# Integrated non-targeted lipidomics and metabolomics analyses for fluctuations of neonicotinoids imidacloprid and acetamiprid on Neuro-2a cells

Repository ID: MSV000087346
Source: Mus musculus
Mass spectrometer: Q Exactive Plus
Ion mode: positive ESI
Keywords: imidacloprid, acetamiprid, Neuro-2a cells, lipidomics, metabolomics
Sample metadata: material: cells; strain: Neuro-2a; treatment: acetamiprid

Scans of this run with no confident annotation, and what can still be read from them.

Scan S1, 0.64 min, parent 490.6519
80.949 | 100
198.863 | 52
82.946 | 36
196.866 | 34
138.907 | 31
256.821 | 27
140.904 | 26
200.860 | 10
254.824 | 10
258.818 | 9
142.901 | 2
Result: Reads as inorganic or metal-containing ion.

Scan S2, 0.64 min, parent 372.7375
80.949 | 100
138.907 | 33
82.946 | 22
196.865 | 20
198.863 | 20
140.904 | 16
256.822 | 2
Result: Reads as inorganic or metal-containing ion.

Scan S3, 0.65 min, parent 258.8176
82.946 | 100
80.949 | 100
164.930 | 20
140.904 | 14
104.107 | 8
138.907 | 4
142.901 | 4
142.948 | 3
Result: Reads as inorganic or metal-containing ion.

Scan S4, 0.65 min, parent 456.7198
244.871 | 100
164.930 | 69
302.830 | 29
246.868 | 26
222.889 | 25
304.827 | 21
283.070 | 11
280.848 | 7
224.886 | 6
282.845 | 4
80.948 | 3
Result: Reads as inorganic or metal-containing ion.

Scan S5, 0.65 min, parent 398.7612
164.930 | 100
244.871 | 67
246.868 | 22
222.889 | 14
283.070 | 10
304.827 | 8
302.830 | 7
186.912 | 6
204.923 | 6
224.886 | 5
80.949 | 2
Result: Reads as inorganic or metal-containing ion.

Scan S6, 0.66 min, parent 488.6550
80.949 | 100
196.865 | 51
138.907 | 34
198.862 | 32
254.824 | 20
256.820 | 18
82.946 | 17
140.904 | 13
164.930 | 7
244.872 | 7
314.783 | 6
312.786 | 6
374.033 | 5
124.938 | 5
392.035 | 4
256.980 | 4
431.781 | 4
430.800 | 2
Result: Reads as inorganic or metal-containing ion.

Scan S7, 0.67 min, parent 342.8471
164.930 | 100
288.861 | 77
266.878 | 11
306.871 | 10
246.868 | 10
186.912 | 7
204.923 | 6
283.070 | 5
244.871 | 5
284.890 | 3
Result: Reads as inorganic or metal-containing ion.

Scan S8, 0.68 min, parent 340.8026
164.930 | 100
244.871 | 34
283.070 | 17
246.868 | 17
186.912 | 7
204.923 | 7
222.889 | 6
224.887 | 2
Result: Reads as inorganic or metal-containing ion.

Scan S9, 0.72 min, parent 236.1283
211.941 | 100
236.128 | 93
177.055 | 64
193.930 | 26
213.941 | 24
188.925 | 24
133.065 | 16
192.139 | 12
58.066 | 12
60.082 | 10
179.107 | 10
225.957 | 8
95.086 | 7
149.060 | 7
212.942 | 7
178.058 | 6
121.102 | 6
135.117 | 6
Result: Tentative composition C13H18NO3+. The call may need more than this one scan.

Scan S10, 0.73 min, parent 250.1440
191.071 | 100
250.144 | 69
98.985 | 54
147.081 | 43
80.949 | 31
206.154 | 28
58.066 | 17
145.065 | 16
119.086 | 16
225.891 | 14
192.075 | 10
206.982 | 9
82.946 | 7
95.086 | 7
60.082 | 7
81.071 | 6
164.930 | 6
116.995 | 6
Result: Mass differences fit CO2 to 206.154, C3H9N to 191.071. Fragments with one fitting formula: 119.086 C9H11+, 95.086 C7H11+, 81.071 C6H9+, 60.082 C3H10N+, 58.066 C3H8N+.

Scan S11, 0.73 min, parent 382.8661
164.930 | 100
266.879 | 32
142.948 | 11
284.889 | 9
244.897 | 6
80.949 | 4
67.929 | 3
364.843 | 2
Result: Reads as inorganic or metal-containing ion.

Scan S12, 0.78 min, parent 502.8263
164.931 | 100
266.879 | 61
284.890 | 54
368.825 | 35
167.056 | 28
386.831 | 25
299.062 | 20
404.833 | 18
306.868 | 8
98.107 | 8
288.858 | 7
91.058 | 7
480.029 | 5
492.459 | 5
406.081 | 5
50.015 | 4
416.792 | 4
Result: Reads as inorganic or metal-containing ion.

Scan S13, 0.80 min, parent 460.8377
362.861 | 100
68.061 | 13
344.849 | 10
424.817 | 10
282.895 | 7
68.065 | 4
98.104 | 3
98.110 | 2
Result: Reads as inorganic or metal-containing ion.

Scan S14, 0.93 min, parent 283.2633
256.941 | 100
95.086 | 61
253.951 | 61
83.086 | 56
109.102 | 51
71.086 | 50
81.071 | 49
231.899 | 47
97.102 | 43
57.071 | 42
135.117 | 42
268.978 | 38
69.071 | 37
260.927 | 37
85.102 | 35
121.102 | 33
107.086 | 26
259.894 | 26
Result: Composition C18H35O2+; not identified further.
Peak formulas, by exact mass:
- 57.071 C4H9+
- 69.071 C5H9+
- 71.086 C5H11+
- 81.071 C6H9+
- 83.086 C6H11+
- 85.102 C6H13+
- 95.086 C7H11+
- 97.102 C7H13+
- 107.086 C8H11+
- 109.102 C8H13+
- 121.102 C9H13+
- 135.117 C10H15+

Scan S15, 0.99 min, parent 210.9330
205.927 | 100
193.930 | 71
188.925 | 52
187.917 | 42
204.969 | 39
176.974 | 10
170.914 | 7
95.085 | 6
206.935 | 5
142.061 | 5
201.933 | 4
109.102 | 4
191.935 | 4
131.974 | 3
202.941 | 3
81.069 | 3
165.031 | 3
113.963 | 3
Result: Reads as inorganic or metal-containing ion.

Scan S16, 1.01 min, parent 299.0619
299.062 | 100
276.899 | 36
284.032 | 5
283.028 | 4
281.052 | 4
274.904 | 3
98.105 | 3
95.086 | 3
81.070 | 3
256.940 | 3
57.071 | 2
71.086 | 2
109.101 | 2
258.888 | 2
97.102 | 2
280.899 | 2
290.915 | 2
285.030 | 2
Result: Mass differences fit H2O to 281.052. Fragments with one fitting formula: 97.102 C7H13+, 95.086 C7H11+, 81.070 C6H9+, 71.086 C5H11+, 57.071 C4H9+.

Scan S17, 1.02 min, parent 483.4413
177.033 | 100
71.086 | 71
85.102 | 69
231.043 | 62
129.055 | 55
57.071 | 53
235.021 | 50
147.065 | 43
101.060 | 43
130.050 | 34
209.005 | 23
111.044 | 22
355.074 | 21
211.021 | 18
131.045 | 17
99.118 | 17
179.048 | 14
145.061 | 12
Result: Likely formula C30H58O4 ([M+H]+, ion C30H59O4+). Class: Fatty Acyls.
Peak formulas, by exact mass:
- 57.071 C4H9+
- 71.086 C5H11+
- 85.102 C6H13+
- 99.118 C7H15+
- 101.060 C5H9O2+
- 111.044 C6H7O2+
- 129.055 C6H9O3+
- 147.065 C6H11O4+

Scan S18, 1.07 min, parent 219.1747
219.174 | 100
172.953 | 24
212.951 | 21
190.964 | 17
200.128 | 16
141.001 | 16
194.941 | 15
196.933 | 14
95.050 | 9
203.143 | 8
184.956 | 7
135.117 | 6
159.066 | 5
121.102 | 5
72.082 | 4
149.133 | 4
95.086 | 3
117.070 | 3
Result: Fragments with one fitting formula: 149.133 C11H17+, 135.117 C10H15+, 121.102 C9H13+, 117.070 C9H9+, 95.086 C7H11+, 95.050 C6H7O+.

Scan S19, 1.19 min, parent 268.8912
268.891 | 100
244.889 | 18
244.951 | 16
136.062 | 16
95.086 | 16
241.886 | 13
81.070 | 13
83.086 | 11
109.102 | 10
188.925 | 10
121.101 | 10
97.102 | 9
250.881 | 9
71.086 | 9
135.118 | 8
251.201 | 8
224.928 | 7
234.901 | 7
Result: Mass differences fit H2O to 250.881, HPO3 to 188.925.

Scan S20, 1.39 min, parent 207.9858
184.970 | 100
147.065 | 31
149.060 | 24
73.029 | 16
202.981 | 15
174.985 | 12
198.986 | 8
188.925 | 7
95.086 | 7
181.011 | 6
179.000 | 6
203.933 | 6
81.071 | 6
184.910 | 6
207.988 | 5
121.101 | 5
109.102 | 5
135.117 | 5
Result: No confident match or formula.

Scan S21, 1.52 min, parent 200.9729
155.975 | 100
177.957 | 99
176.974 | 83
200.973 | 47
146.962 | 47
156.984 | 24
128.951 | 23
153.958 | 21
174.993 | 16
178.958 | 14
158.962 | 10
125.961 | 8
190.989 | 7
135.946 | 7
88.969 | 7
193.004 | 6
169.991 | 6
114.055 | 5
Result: Reads as inorganic or metal-containing ion.

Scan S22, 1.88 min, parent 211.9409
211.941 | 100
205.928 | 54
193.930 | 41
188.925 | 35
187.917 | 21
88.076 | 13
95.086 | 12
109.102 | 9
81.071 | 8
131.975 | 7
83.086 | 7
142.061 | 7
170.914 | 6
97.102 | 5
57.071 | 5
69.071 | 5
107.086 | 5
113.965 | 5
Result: Mass differences fit H2O to 193.930, HPO3 to 131.975.

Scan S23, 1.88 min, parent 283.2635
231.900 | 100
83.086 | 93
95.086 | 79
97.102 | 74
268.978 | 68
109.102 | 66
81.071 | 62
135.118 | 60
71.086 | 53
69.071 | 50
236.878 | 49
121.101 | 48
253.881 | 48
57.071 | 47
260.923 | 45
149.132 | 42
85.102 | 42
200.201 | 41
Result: Composition C18H35O2+; not identified further.
Peak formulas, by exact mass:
- 57.071 C4H9+
- 69.071 C5H9+
- 71.086 C5H11+
- 81.071 C6H9+
- 83.086 C6H11+
- 85.102 C6H13+
- 95.086 C7H11+
- 97.102 C7H13+
- 109.102 C8H13+
- 121.101 C9H13+
- 135.118 C10H15+
- 149.132 C11H17+

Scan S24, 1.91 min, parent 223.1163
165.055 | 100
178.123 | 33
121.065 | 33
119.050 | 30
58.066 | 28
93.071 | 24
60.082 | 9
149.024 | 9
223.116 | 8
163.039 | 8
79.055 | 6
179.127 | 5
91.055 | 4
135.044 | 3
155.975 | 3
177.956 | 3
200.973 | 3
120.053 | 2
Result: Tentative composition C12H16NO3+. What was isolated is the M+1 isotope of that ion.

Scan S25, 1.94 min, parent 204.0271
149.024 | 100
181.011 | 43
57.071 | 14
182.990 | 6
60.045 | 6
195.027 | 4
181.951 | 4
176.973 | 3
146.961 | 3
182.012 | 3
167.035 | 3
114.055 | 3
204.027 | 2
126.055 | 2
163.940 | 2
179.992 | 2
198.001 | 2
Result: Fragments with one fitting formula: 60.045 C2H6NO+.
